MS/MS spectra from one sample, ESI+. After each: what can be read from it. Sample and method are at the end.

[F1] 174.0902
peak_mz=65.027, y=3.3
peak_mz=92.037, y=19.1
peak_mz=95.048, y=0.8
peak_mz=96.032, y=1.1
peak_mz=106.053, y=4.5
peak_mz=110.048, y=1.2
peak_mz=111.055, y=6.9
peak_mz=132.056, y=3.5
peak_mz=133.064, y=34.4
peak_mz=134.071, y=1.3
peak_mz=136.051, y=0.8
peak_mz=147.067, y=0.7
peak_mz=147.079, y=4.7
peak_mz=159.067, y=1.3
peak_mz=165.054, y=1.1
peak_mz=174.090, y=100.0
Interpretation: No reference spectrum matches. Formula: undetermined. Mass differences fit HCN to 147.079. Small ions: 132.056 C7H6N3+. RT 699 s.

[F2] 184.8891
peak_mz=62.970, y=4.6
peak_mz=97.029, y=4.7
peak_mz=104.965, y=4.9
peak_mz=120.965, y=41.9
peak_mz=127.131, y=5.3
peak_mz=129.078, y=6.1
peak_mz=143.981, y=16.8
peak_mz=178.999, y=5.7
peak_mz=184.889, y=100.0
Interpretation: Reads as inorganic or metal-containing ion. (p = 0.65). RT 709 s.

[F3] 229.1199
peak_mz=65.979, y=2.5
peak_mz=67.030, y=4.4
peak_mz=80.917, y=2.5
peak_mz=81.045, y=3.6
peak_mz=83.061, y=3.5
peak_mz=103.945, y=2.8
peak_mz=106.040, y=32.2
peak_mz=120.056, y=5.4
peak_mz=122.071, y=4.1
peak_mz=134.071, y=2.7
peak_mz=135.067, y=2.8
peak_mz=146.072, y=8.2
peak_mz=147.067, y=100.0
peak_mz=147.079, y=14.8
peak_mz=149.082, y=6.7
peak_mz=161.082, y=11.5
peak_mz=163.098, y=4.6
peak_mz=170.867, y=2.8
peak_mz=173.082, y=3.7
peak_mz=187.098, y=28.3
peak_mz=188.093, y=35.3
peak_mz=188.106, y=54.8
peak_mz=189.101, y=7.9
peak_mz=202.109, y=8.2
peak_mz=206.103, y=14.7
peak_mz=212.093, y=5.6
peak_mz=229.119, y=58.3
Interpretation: Ion formula probably C11H13N6+. (p = 0.57). RT 700 s.
Assigned peaks: 67.030: C3H3N2+; 106.040: C5H4N3+; 120.056: C6H6N3+; 122.071: C6H8N3+; 146.072: C8H8N3+ (loss of C3H5N3); 147.067: C7H7N4+ (loss of C4H6N2); 147.079: C8H9N3+•; 149.082: C7H9N4+ (loss of C4H4N2); 161.082: C8H9N4+ (loss of C3H4N2); 163.098: C8H11N4+ (loss of C3H2N2); 187.098: C10H11N4+ (loss of CH2N2); 188.093: C9H10N5+ (loss of C2H3N); 188.106: C10H12N4+•; 202.109: C10H12N5+ (loss of HCN); 212.093: C11H10N5+ (loss of NH3); 229.119: C11H13N6+ precursor

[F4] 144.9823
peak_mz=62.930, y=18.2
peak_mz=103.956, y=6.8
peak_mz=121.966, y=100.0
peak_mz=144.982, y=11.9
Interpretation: Reads as inorganic or metal-containing ion. (p = 0.80). RT 706 s.

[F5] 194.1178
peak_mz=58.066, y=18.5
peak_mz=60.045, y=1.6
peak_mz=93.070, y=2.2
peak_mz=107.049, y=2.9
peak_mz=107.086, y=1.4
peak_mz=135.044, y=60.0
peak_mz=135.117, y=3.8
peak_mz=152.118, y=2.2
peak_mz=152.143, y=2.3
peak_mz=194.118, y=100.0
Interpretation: [M]+ of C11H16NO2; a weak lead is (4-carboxyphenyl)methyl-trimethylazanium, C[N+](C)(C)Cc1ccc(C(=O)O)cc1 or something close to it. (p = 0.52). RT 710 s.
Possible structures for C11H16NO2 [M]+ (probability): 0.34 (4-carboxyphenyl)methyl-trimethylazanium, C[N+](C)(C)Cc1ccc(C(=O)O)cc1; 0.06 (3-carboxyphenyl)methyl-trimethylazanium, C[N+](C)(C)Cc1cccc(C(=O)O)c1; 0.60 something else
Assigned peaks: 58.066: C3H8N+; 107.049: C7H7O+ (loss of C4H9NO); 135.044: C8H7O2+ (loss of C3H9N); 135.117: C10H15+ (loss of CHNO2); 194.118: C11H16NO2+ precursor

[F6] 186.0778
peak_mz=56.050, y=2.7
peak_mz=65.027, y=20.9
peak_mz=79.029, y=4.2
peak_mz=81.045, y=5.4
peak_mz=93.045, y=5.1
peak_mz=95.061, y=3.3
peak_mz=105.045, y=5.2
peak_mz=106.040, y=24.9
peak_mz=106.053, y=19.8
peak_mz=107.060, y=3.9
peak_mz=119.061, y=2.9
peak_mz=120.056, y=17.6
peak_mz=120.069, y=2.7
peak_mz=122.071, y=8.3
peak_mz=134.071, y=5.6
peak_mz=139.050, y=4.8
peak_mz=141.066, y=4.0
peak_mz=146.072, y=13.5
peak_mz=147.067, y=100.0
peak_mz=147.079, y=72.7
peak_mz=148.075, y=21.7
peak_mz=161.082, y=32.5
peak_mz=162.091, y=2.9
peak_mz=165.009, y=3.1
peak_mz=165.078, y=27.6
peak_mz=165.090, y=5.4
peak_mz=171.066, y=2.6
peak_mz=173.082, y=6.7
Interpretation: Ion formula C9H8N5+; adduct and structure open. A better scan would help confirm this. (p = 0.92). RT 702 s.
Possible structures for C9H7N5 [M+H]+ (probability): 0.21 CC1=NC2=CC=CC3=NC=NC(=N1)N23; 0.79 something else
Assigned peaks: 65.027: C4H3N+•; 79.029: C4H3N2+; 81.045: C4H5N2+; 93.045: C5H5N2+ (loss of C4H3N3); 105.045: C6H5N2+ (loss of C3H3N3); 106.040: C5H4N3+ (loss of C4H4N2); 106.053: C6H6N2+•; 120.056: C6H6N3+ (loss of C3H2N2); 146.072: C8H8N3+ (loss of CN2); 147.067: C7H7N4+ (loss of C2HN)

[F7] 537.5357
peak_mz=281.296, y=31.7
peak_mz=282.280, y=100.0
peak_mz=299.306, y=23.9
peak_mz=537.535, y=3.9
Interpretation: [M+H]+ of C34H68N2O2; a weak lead is N-[2-(hexadecanoylamino)ethyl]hexadecanamide, CCCCCCCCCCCCCCCC(=O)NCCNC(=O)CCCCCCCCCCCCCCC or something close to it. Likely class: Fatty Acyls. (p = 0.64). RT 695 s.
Possible structures for C34H68N2O2 [M+H]+ (probability): 0.64 N-[2-(hexadecanoylamino)ethyl]hexadecanamide, CCCCCCCCCCCCCCCC(=O)NCCNC(=O)CCCCCCCCCCCCCCC; 0.04 2-hexyl-N-[2-(2-hexyldecanoylamino)ethyl]decanamide, CCCCCCCCC(CCCCCC)C(=O)NCCNC(=O)C(CCCCCC)CCCCCCCC; 0.32 something else
Assigned peaks: 281.296: C18H37N2+; 282.280: C18H36NO+; 299.306: C18H39N2O+; 537.535: C34H69N2O2+ precursor

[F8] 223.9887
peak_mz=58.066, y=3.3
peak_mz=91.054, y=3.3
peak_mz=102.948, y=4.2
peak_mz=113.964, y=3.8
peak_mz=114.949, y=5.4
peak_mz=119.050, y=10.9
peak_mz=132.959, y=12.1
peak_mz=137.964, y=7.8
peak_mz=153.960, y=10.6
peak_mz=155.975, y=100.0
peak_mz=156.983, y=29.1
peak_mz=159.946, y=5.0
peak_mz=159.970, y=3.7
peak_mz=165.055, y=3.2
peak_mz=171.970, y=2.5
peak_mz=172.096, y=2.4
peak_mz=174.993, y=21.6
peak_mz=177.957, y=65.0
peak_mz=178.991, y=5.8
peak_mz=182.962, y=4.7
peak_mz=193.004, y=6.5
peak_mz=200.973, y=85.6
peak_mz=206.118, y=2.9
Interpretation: Reads as inorganic or metal-containing ion. (p = 0.80). RT 708 s.

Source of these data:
Species named by the depositors: Bacteria
Mass spectrometer: Q Exactive
Strain: JB232
Project: Cheese culture extracts 20190516
